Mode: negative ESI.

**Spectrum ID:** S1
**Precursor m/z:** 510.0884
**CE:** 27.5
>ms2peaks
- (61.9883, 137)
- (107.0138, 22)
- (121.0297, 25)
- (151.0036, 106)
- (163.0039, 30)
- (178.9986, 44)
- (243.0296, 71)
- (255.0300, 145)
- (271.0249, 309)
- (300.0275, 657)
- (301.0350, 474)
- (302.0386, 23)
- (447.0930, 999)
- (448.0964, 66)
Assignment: Ion formula probably C21H20NO14-.

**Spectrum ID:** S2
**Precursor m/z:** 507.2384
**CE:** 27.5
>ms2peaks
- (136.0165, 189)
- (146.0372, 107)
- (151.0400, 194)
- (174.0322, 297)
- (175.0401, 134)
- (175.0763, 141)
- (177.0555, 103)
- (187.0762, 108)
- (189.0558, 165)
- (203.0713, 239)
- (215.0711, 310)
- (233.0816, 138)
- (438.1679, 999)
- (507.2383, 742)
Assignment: Ion C30H35O7-, likely [M-H]- of C30H36O7; structure open. Confidence 0.99.
Annotated peaks: 136.0165 C7H4O3-• | 146.0372 C9H6O2-• | 151.0400 C8H7O3- | 174.0322 C10H6O3-• | 175.0401 C10H7O3- | 175.0763 C11H11O2- | 177.0555 C10H9O3- | 187.0762 C12H11O2- | 189.0558 C11H9O3- | 203.0713 C12H11O3- | 215.0711 C13H11O3- | 233.0816 C13H13O4- | 507.2383 C30H35O7- precursor

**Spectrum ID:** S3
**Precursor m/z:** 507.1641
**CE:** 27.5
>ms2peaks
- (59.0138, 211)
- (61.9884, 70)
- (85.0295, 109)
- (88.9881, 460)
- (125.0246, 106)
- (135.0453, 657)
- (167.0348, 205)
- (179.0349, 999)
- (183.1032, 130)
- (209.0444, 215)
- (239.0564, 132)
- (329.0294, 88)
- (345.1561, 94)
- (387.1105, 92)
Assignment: Small ions: 125.0246 C6H5O3-, 85.0295 C4H5O2-, 59.0138 C2H3O2-.

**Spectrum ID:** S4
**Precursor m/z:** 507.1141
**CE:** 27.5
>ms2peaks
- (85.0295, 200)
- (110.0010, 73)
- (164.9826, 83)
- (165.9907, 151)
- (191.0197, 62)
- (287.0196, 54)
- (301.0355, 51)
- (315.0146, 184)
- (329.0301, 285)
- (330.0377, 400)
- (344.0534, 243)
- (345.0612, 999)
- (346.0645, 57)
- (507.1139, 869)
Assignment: The ion is C23H23O13-.

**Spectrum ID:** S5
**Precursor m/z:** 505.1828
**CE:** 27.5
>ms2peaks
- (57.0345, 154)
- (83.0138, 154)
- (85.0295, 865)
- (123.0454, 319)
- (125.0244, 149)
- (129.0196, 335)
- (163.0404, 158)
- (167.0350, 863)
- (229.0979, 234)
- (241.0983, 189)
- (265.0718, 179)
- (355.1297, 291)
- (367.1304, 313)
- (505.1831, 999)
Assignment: Ion formula probably C24H29N2O10-. Confidence 0.84.
Annotated peaks: 57.0345 C3H5O- | 83.0138 C4H3O2- | 85.0295 C4H5O2- | 123.0454 C7H7O2- | 125.0244 C6H5O3- | 129.0196 C5H5O4- | 163.0404 C9H7O3- | 167.0350 C8H7O4- | 229.0979 C13H13N2O2- | 241.0983 C14H13N2O2- | 265.0718 C13H13O6- | 355.1297 C19H19N2O5- | 367.1304 C20H19N2O5- | 505.1831 C24H29N2O10- precursor

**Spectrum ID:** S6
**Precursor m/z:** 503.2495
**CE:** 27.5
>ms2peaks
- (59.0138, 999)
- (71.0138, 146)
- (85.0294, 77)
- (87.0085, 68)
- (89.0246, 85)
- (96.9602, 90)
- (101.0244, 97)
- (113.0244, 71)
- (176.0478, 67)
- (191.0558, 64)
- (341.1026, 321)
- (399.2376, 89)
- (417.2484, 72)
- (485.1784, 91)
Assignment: Ion C24H39O11-, likely [M-H]- of C24H40O11; structure open. Confidence 0.87.
Annotated peaks: 59.0138 C2H3O2- | 71.0138 C3H3O2- | 85.0294 C4H5O2- | 87.0085 C3H3O3- | 89.0246 C3H5O3- | 101.0244 C4H5O3- | 113.0244 C5H5O3- | 191.0558 C7H11O6-

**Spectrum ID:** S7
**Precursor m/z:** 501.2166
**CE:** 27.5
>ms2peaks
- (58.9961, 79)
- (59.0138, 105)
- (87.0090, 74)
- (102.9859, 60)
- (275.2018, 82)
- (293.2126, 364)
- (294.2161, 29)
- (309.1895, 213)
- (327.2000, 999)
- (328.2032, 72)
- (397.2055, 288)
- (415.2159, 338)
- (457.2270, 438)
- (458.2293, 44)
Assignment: Neutral losses: CO2 to 457.2270, C3H2O3 to 415.2159. Small ions: 87.0090 C3H3O3-, 59.0138 C2H3O2-.

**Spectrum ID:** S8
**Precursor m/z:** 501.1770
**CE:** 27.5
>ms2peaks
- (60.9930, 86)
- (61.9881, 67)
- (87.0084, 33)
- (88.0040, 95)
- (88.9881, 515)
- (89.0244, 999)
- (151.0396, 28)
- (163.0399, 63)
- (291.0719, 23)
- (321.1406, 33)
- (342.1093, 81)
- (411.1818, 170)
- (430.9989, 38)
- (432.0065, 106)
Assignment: Ion formula probably C26H29O10-. Confidence 0.54.
Annotated peaks: 60.9930 CHO3- | 88.9881 C2HO4- | 89.0244 C3H5O3- | 163.0399 C9H7O3- | 411.1818 C24H27O6-

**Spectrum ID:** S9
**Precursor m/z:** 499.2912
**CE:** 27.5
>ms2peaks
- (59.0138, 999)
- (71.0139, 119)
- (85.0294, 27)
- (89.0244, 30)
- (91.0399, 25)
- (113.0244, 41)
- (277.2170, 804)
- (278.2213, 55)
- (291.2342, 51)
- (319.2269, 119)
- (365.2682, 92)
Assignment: Ion formula probably C26H43O9-. Confidence 0.54.
Annotated peaks: 59.0138 C2H3O2- | 71.0139 C3H3O2- | 113.0244 C5H5O3- | 291.2342 C19H31O2-

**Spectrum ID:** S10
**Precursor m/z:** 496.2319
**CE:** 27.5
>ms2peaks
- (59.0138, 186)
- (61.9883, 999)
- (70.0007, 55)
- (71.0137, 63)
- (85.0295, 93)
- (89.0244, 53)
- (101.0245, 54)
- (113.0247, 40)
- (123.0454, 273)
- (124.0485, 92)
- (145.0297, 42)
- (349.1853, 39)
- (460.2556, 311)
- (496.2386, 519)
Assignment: Neutral losses: HCl to 460.2556. Small ions: 123.0454 C7H7O2-, 101.0245 C4H5O3-, 89.0244 C3H5O3-, 85.0295 C4H5O2-, 71.0137 C3H3O2-, 59.0138 C2H3O2-.

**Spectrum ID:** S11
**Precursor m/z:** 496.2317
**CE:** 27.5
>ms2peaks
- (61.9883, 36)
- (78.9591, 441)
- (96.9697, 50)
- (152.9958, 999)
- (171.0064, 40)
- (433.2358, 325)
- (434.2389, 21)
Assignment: Ion C21H39NO10P-, likely [M-H]- of C21H40NO10P; structure open. Class: Glycerophospholipids. Confidence 0.76.
Annotated peaks: 78.9591 O3P- | 96.9697 H2O4P- | 152.9958 C3H6O5P- | 171.0064 C3H8O6P-

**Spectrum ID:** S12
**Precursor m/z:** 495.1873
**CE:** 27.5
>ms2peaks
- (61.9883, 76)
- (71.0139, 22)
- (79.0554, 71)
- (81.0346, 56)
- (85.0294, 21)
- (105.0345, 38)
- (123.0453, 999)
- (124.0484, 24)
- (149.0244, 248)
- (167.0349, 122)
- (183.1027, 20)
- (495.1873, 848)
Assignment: Ion formula probably C24H31O11-. Confidence 0.87.
Annotated peaks: 79.0554 C6H7- | 81.0346 C5H5O- | 123.0453 C7H7O2- | 149.0244 C8H5O3- | 167.0349 C8H7O4- | 495.1873 C24H31O11- precursor

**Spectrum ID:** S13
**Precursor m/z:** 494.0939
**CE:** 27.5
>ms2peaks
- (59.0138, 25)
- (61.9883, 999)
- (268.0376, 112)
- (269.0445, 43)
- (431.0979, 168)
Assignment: Unknown.

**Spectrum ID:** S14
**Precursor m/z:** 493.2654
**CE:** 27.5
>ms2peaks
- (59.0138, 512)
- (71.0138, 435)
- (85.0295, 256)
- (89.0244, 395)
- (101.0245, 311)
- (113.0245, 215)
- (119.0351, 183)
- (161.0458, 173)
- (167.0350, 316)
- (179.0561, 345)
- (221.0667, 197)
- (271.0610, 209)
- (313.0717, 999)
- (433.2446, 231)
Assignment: Ion C23H41O11-, likely [M+CH3COO]- of C21H38O9; structure open. Confidence 0.80.
Annotated peaks: 59.0138 C2H3O2- | 71.0138 C3H3O2- | 85.0295 C4H5O2- | 89.0244 C3H5O3- | 101.0245 C4H5O3- | 113.0245 C5H5O3- | 119.0351 C4H7O4- | 161.0458 C6H9O5- | 167.0350 C8H7O4- | 179.0561 C6H11O6- | 221.0667 C8H13O7- | 271.0610 C15H11O5- | 433.2446 C21H37O9-

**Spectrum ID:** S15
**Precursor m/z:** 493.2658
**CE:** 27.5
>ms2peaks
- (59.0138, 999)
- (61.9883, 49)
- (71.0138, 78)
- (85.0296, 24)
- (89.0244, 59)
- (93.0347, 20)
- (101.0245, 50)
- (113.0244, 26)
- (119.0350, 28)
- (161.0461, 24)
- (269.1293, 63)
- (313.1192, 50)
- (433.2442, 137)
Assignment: Ion C23H41O11-, likely [M+CH3COO]- of C21H38O9; structure open. Confidence 0.83.
Annotated peaks: 59.0138 C2H3O2- | 71.0138 C3H3O2- | 89.0244 C3H5O3- | 101.0245 C4H5O3- | 433.2442 C21H37O9-

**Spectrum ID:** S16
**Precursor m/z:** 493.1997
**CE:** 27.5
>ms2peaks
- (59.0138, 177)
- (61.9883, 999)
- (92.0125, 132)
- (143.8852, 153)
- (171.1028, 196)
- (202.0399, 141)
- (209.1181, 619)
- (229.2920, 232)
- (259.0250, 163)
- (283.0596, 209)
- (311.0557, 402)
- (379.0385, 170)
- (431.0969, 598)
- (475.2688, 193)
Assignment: Small ions: 171.1028 C9H15O3-, 59.0138 C2H3O2-.

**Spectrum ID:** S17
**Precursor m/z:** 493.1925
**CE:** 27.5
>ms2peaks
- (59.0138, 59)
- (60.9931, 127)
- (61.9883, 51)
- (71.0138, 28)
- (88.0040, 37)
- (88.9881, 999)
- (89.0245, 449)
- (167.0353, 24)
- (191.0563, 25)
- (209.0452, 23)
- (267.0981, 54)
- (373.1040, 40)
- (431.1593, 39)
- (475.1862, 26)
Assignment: Small ions: 89.0245 C3H5O3-, 59.0138 C2H3O2-. Often a marker: 89.0245 (lactate); isomers are possible.

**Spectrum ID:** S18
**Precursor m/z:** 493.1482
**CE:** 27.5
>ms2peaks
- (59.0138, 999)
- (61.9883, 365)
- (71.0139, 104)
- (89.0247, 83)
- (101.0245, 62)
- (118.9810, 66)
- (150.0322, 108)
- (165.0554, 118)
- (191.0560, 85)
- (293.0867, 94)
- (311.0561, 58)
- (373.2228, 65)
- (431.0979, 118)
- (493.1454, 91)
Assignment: Ion formula probably C21H30ClO11-. Confidence 0.76.
Annotated peaks: 59.0138 C2H3O2- | 71.0139 C3H3O2- | 89.0247 C3H5O3- | 101.0245 C4H5O3- | 150.0322 C8H6O3-• | 165.0554 C9H9O3- | 191.0560 C7H11O6- | 493.1454 C21H30ClO11- precursor

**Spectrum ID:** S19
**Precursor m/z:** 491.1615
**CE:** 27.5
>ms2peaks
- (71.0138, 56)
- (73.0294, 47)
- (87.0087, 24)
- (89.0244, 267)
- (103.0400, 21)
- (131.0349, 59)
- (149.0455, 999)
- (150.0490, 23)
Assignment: Small ions: 89.0244 C3H5O3-, 71.0138 C3H3O2-. Often a marker: 89.0244 (lactate); isomers are possible. Formula candidates: C30H23N2O5- 0.33.

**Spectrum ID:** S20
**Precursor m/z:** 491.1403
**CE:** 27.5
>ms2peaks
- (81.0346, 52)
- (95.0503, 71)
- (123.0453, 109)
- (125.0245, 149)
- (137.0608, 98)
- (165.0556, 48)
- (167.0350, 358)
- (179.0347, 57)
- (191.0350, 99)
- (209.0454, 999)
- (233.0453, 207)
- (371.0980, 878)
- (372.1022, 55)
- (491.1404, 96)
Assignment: Tentatively CC(=O)c1c(OC2OC(CO)C(O)C(O)C2O)cc(O)c(C2OC(CO)C(O)C(O)C2O)c1O or a related isomer (C20H28O14, [M-H]-). Class: Organooxygen compounds. Confidence 0.51.
Structure candidates for C20H28O14 [M-H]-, most likely first: CC(=O)c1c(OC2OC(CO)C(O)C(O)C2O)cc(O)c(C2OC(CO)C(O)C(O)C2O)c1O, p=16% | CC(=O)c1c(O)cc(OC2OC(CO)C(O)C(O)C2O)c(C2OC(CO)C(O)C(O)C2O)c1O (in silico), p=3% | not listed, p=81%
Annotated peaks: 81.0346 C5H5O- | 95.0503 C6H7O- | 123.0453 C7H7O2- | 125.0245 C6H5O3- | 137.0608 C8H9O2- | 165.0556 C9H9O3- | 167.0350 C8H7O4- | 179.0347 C9H7O4- | 191.0350 C10H7O4- | 209.0454 C10H9O5- | 233.0453 C12H9O5- | 371.0980 C16H19O10- | 491.1404 C20H27O14- precursor

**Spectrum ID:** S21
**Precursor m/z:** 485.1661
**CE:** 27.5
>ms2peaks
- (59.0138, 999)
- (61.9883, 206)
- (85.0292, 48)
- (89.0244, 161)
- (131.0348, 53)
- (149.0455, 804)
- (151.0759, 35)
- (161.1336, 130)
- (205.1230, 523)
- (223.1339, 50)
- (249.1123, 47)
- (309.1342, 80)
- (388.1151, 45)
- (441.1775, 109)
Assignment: Neutral losses: CO2 to 441.1775. Small ions: 161.1336 C12H17-, 89.0244 C3H5O3-, 59.0138 C2H3O2-. Often a marker: 89.0244 (lactate); isomers are possible.

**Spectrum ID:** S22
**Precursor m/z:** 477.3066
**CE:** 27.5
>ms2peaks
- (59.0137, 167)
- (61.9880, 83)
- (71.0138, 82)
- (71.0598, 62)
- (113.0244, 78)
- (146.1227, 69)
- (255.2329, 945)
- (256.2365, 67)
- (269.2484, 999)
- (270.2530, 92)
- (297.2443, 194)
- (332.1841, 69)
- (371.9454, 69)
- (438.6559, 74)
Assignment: Ion formula probably C24H45O9-. Confidence 0.82.
Annotated peaks: 59.0137 C2H3O2- | 71.0138 C3H3O2- | 113.0244 C5H5O3- | 255.2329 C16H31O2- | 269.2484 C17H33O2- | 297.2443 C18H33O3-

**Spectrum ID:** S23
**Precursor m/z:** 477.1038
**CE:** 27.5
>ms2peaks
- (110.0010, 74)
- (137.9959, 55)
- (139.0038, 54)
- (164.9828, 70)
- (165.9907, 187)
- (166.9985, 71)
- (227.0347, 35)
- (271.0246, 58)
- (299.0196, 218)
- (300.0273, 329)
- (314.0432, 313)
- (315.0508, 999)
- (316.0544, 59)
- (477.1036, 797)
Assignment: Tentatively Neochilenin, COc1c(-c2ccc(OC3OC(CO)C(O)C(O)C3O)c(O)c2)oc2cc(O)cc(O)c2c1=O or a related isomer (C22H22O12, [M-H]-). Class: Flavonoids. Confidence 0.52.
Annotated peaks: 300.0273 C15H8O7-• | 314.0432 C16H10O7-• | 315.0508 C16H11O7- | 477.1036 C22H21O12- precursor

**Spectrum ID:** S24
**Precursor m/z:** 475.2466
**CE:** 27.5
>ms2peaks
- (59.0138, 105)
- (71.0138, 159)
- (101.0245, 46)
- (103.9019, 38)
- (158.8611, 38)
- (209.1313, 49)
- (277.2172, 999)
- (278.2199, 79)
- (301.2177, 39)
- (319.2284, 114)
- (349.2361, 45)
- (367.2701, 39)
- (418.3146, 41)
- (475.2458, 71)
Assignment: Ion formula probably C24H40ClO7-. Confidence 0.66.
Annotated peaks: 59.0138 C2H3O2- | 71.0138 C3H3O2- | 101.0245 C4H5O3- | 209.1313 C10H22ClO2- | 277.2172 C18H29O2- | 319.2284 C20H31O3- | 475.2458 C24H40ClO7- precursor

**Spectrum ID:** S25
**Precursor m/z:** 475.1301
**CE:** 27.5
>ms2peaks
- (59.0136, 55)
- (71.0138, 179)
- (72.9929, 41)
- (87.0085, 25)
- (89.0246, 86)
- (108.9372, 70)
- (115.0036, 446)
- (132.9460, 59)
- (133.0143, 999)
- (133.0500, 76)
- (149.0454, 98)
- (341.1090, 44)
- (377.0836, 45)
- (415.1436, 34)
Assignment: Ion formula probably C16H27O16-. Confidence 0.51.
Annotated peaks: 59.0136 C2H3O2- | 71.0138 C3H3O2- | 72.9929 C2HO3- | 89.0246 C3H5O3- | 115.0036 C4H3O4- | 133.0143 C4H5O5- | 133.0500 C5H9O4- | 149.0454 C5H9O5- | 341.1090 C12H21O11-

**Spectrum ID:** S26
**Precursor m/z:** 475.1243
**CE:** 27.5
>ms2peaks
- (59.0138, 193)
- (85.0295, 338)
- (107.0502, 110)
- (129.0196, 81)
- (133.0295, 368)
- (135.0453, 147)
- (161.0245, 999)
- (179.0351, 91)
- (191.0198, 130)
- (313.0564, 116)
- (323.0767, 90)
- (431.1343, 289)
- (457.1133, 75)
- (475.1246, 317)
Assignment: Ion C23H23O11-, likely [M-H]- of C23H24O11; structure open. Confidence 0.87.
Annotated peaks: 59.0138 C2H3O2- | 85.0295 C4H5O2- | 107.0502 C7H7O- | 129.0196 C5H5O4- | 133.0295 C8H5O2- | 135.0453 C8H7O2- | 161.0245 C9H5O3- | 179.0351 C9H7O4- | 191.0198 C6H7O7- | 313.0564 C13H13O9- | 431.1343 C22H23O9- | 475.1246 C23H23O11- precursor

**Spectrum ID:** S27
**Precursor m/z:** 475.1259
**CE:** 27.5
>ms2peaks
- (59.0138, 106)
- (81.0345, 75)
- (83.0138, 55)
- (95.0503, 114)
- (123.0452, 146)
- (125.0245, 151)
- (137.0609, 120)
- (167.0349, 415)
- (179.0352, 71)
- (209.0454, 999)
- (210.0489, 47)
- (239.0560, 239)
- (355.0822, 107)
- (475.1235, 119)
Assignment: Ion formula probably C23H23O11-. Confidence 0.82.
Annotated peaks: 59.0138 C2H3O2- | 81.0345 C5H5O- | 83.0138 C4H3O2- | 95.0503 C6H7O- | 123.0452 C7H7O2- | 125.0245 C6H5O3- | 137.0609 C8H9O2- | 167.0349 C8H7O4- | 179.0352 C9H7O4- | 209.0454 C10H9O5- | 239.0560 C11H11O6- | 355.0822 C19H15O7- | 475.1235 C23H23O11- precursor

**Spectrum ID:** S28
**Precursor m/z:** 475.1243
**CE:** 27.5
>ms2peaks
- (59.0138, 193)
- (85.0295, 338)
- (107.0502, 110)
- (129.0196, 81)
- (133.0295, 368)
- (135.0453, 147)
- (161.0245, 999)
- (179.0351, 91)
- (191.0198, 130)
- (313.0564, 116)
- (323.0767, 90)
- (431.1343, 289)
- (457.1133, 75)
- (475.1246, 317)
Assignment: Ion C23H23O11-, likely [M-H]- of C23H24O11; structure open. Confidence 0.87.
Annotated peaks: 59.0138 C2H3O2- | 85.0295 C4H5O2- | 107.0502 C7H7O- | 129.0196 C5H5O4- | 133.0295 C8H5O2- | 135.0453 C8H7O2- | 161.0245 C9H5O3- | 179.0351 C9H7O4- | 191.0198 C6H7O7- | 313.0564 C13H13O9- | 431.1343 C22H23O9- | 475.1246 C23H23O11- precursor

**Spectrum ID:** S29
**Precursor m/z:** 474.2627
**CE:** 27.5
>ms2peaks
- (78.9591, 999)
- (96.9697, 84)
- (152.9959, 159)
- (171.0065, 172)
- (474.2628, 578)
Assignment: Tentatively GP-NAE 18:3, CCC=CCC=CCC=CCCCCCCCC(=O)NCCOP(=O)(O)OCC(O)CO or a related isomer (C23H42NO7P, [M-H]-). Class: Glycerophospholipids. Confidence 0.58.
Structure candidates for C23H42NO7P [M-H]-, most likely first: GP-NAE 18:3, CCC=CCC=CCC=CCCCCCCCC(=O)NCCOP(=O)(O)OCC(O)CO, p=58% | CCC=CCC=CCC=CCCCCCCCC(=O)C(CN)OP(=O)(O)OCC(O)CO, p=6% | not listed, p=36%
Annotated peaks: 78.9591 O3P- | 96.9697 H2O4P- | 152.9959 C3H6O5P- | 171.0065 C3H8O6P- | 474.2628 C23H41NO7P- precursor

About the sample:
Study organism: Zanthoxylum armatum
Instrument: Q Exactive
Project: Reference metabolome of Zanthoxylum armatum, several tissues, redundant spectra removed
